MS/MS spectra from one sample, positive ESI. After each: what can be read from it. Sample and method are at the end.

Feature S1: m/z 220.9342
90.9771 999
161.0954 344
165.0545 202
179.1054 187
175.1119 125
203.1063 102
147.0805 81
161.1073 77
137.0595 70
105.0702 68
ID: No annotation. It comes off at 858 s.

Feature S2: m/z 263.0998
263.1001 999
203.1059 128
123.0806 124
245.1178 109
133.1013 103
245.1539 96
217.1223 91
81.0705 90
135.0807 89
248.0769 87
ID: Likely formula C11H16N2O4 ([M+Na]+, ion C11H16N2NaO4+). This ion alone may not settle the call. (p = 0.93). It comes off at 850 s.

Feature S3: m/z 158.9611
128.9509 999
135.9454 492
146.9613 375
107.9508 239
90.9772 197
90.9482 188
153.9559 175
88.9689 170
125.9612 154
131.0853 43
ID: Likely inorganic or metal-containing ion. (p = 0.80). It comes off at 864 s.

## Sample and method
Source given for the study: environmental samples
Mass spectrometer: Q Exactive
Material: seawater dissolved organic matter
Extract: PPL solid-phase extraction
Study: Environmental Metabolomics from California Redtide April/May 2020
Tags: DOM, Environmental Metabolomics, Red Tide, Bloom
